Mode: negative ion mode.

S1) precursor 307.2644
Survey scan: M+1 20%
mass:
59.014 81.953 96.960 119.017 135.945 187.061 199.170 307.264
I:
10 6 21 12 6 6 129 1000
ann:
[C2H3O2-] - - - - - [C12H23O2-] [C20H35O2- (precursor)]
-> A weak lead: FA 20:2, C20H36O2, [M-H]-. Confidence 0.60. Retention 59 s. CE 35.

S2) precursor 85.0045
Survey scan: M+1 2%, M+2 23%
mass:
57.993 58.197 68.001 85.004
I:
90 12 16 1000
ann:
[CNO2- (HCN lost)] - [C2N2O-•] [C2HN2O2- (precursor)]
-> C2HN2O2-; most likely C2H2N2O2 as [M-H]-. No structure assigned. Confidence 0.99. Retention 59 s. CE 35.
Structure candidates for C2H2N2O2 [M-H]-, most likely first: 1-cyano-N-hydroxyformamide, N#CC(=O)NO, p=0.50; Furoxan, [O-][n+]1ccno1, p=0.07; not listed, p=0.43

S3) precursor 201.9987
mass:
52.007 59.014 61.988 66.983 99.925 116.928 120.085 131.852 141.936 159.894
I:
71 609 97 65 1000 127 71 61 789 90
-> Likely inorganic or metal-containing ion. Confidence 0.80. The spectrum may be mixed. Retention 60 s. CE 35.

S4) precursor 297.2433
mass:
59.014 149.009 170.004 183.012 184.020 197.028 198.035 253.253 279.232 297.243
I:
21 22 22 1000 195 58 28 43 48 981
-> C18H33O3-; most likely C18H34O3 as [M-H]-. No structure assigned. The spectrum may be mixed. Retention 60 s. CE 35.

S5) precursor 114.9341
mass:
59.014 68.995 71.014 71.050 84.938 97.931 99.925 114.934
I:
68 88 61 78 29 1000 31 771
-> No formula scored well. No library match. The spectrum may be mixed. Retention 60 s. CE 35.

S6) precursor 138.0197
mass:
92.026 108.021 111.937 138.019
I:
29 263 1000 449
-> The ion is C6H4NO3-. The spectrum may be mixed. Retention 60 s. CE 35.

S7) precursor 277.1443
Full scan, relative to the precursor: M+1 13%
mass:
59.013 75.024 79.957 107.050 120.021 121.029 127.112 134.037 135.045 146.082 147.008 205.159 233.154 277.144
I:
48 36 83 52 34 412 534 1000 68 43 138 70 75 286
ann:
[C2H3O2-] - - [C7H7O-] - [C7H5O2-] [C8H15O-] [C8H6O2-•] [C8H7O2-] - - [C14H21O- (C2O3 lost)] [C15H21O2- (CO2 lost)] [C16H21O4- (precursor)]
-> C16H21O4-; most likely C16H22O4 as [M-H]-. No structure assigned. Class: Benzene and substituted derivatives. Confidence 0.98. Retention 61 s. CE 35.
Structure candidates for C16H22O4 [M-H]-, most likely first: MEHP, CCCCC(CC)COC(=O)c1ccccc1C(=O)O, p=0.30; Octyl hydrogen phthalate, CCCCCCCCOC(=O)c1ccccc1C(=O)O, p=0.11; not listed, p=0.59

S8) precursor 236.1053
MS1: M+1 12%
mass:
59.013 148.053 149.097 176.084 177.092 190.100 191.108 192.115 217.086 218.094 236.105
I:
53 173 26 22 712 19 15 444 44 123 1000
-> Precursor loses H2O to 218.094, CO2 to 192.115. Low-mass fragments fit 59.013 C2H3O2-. Formula candidates: C9H19NO4P- 0.11. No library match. Retention 61 s. CE 35.

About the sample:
Sample origin: Homo sapiens
Instrument: Thermo Orbitrap Fusion Lumos Tribrid
Study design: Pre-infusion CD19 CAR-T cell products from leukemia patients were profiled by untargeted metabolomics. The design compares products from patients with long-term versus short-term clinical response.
This injection: clinical group: leukemia; material: pre-infusion CD19 CAR-T cells; method: HILIC negative mode; outcome: Short term responders; sample source: CAR-T cells
Title: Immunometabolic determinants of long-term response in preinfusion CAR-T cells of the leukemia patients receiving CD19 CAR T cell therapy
